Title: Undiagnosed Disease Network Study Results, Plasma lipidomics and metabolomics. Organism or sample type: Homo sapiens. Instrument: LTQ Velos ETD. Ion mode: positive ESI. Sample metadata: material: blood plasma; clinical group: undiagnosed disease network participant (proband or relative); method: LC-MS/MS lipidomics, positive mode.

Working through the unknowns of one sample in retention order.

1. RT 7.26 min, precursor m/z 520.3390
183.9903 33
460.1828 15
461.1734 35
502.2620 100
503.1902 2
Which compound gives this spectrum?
The ion is C26H51NO7P+. A better scan would help confirm this. Much of the strong signal is not assigned to this ion.

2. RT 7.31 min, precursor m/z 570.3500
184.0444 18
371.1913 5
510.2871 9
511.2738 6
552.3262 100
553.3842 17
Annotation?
Best ion formula, uncertain: C30H53NO7P+.

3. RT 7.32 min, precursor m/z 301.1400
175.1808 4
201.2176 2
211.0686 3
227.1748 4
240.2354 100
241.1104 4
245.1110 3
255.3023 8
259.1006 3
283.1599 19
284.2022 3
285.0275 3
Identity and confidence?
The ion is C16H22NaO4+. Another ion of the same compound would help confirm this.

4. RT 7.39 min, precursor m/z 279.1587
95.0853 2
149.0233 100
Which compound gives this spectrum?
Tentatively Dibutyl phthalate, CCCCOC(=O)c1ccccc1C(=O)OCCCC or a related isomer (C16H22O4, [M+H]+).
Peak formulas, by exact mass: 149.0233 C8H5O3+
Possible structures for C16H22O4 [M+H]+ (probability): Dibutyl phthalate, CCCCOC(=O)c1ccccc1C(=O)OCCCC 52%; Diisobutyl phthalate, CC(C)COC(=O)c1ccccc1C(=O)OCC(C)C 7%; MEHP, CCCCC(CC)COC(=O)c1ccccc1C(=O)O 5%; something else 36%

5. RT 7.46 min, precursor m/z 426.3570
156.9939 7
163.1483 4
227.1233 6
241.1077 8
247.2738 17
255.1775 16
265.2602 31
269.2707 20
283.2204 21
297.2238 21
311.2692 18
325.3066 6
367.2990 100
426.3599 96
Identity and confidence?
The ion is C25H48NO4+. A better scan would help confirm this. Much of the strong signal is not assigned to this ion.

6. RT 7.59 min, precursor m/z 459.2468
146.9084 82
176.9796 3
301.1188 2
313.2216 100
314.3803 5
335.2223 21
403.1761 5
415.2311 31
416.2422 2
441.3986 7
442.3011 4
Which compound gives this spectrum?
Best ion formula, uncertain: C21H41NaO7P+. A better scan would help confirm this.

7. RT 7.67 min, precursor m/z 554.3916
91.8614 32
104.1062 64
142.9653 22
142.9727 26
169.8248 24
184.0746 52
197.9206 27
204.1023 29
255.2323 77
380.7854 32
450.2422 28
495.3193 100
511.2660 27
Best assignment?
Best ion formula, uncertain: C26H57N3O7P+. A better scan would help confirm this.
Peak formulas, by exact mass: 104.1062 C5H14NO+; 184.0746 C12H10NO+; 204.1023 C12H14NO2+; 255.2323 C16H31O2+; 495.3193 C23H48N2O7P+ (loss of C3H9N)

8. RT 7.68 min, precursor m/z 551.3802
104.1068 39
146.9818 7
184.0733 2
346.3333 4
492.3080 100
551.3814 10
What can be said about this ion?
Precursor loses C3H9N to 492.3080. Small ions: 104.1068 C5H14NO+. No formula scored well. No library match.

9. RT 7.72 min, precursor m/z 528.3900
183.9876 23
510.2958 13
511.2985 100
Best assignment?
Best ion formula, uncertain: C29H54NO7+. A better scan would help confirm this. Much of the strong signal is not assigned to this ion.

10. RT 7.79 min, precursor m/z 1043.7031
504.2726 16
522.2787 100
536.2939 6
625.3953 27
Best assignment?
The ion is C52H105N2O14P2+. A better scan would help confirm this. Much of the strong signal is not assigned to this ion.

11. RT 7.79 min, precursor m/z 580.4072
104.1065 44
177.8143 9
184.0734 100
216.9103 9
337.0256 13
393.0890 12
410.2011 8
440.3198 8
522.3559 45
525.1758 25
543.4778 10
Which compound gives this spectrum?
Best ion formula, uncertain: C28H59N3O7P+. A better scan would help confirm this.
Peak formulas, by exact mass: 104.1065 C5H14NO+; 184.0734 C5H15NO4P+; 522.3559 C26H53NO7P+ (loss of C2H6N2)

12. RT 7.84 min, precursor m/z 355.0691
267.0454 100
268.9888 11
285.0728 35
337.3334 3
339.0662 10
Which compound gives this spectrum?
Likely siloxane background ion. A better scan would help confirm this.

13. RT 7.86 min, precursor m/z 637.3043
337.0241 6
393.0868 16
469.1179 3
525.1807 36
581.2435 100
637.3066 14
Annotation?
Best ion formula, uncertain: C33H51O8P2+. Another ion of the same compound would help confirm this.
Peak formulas, by exact mass: 393.0868 C15H23O8P2+; 525.1807 C25H35O8P2+; 581.2435 C29H43O8P2+ (loss of C4H8); 637.3066 C33H51O8P2+ (precursor)

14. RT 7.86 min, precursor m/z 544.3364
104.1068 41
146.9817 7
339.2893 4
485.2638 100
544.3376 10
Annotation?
Tentatively the lipid LPC 18:1 (C26H52NO7P, [M+Na]+). Another ion of the same compound would help confirm this.
Peak formulas, by exact mass: 104.1068 C5H14NO+; 146.9817 C2H5NaO4P+; 485.2638 C23H43NaO7P+ (loss of C3H9N); 544.3376 C26H52NNaO7P+ (precursor)

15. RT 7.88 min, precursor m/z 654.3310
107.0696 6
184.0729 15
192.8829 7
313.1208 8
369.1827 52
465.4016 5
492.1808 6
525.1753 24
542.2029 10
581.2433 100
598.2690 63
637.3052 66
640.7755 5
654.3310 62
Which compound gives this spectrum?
Best ion formula, uncertain: C33H54NO8P2+. A better scan would help confirm this.
Peak formulas, by exact mass: 107.0696 C4H11O3+; 184.0729 C5H15NO4P+; 369.1827 C19H30O5P+; 581.2433 C29H43O8P2+ (loss of C4H11N); 598.2690 C29H46NO8P2+ (loss of C4H8); 637.3052 C33H51O8P2+ (loss of NH3); 654.3310 C33H54NO8P2+ (precursor)
